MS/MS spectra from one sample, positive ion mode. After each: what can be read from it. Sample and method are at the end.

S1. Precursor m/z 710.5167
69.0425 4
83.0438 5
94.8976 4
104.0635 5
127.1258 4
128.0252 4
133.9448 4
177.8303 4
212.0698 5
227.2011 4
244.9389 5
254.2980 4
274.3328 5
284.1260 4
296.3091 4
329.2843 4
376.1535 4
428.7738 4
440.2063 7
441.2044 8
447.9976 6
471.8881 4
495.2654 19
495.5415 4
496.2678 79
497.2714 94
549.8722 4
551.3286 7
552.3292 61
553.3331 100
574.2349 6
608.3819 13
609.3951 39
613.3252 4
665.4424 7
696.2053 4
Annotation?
Ranked ion formulas (unconfirmed): C40H72NO9+ (score 0.30, explains 58%). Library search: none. Retention 11.1 min.

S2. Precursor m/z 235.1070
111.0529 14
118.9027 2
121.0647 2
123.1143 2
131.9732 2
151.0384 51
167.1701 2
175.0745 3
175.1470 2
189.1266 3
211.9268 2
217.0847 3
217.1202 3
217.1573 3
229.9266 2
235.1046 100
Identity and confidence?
Ranked ion formulas (unconfirmed): C12H15N2O3+ (score 0.12, explains 35%). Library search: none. Retention 14.6 min.

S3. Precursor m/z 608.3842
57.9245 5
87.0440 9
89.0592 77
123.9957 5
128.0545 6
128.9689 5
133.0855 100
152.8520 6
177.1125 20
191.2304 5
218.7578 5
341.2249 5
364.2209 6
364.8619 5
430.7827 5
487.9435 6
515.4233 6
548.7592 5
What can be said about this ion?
Likely HO-PEG13-OH, OCCOCCOCCOCCOCCOCCOCCOCCOCCOCCOCCOCCOCCO (C26H54O14, [M+NH4]+). Likely class: Organooxygen compounds. A better scan would help confirm this. (p = 0.79). Retention 4.2 min.
Structure candidates for C26H54O14 [M+NH4]+, most likely first: 79% HO-PEG13-OH, OCCOCCOCCOCCOCCOCCOCCOCCOCCOCCOCCOCCOCCO | 21% other

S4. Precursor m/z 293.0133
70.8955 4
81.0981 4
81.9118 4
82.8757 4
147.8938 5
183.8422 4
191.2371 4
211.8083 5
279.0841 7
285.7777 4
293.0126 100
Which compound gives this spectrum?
Composition C9H10N4NaO2S2+; not identified further. Another ion of the same compound would help confirm this. Retention 3.6 min.

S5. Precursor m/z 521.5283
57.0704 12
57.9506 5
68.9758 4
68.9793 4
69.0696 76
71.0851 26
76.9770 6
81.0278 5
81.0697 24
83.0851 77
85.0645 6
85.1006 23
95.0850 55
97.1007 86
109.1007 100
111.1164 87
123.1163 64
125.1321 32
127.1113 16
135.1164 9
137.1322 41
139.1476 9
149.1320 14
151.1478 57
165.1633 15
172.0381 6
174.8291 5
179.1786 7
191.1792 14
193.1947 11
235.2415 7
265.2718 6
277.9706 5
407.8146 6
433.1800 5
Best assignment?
Tentative composition C35H69O2+. (p = 0.56). Retention 10.5 min.

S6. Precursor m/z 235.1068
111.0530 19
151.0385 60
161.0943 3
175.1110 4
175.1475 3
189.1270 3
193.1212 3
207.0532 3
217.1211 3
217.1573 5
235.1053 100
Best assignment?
Tentative composition C12H15N2O3+. A better scan would help confirm this. (p = 0.69). Retention 7.9 min.

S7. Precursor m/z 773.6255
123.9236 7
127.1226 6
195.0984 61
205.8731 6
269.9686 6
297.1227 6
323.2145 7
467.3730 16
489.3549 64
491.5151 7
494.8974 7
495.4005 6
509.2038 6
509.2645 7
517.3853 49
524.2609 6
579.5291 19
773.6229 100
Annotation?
C46H86NaO7+; most likely C46H86O7 as [M+Na]+. No structure assigned. Likely class: Glycerolipids. (p = 0.75). Retention 13.9 min.

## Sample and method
MS platform: LTQ Orbitrap Elite
This injection: run type: pooled QC
Study: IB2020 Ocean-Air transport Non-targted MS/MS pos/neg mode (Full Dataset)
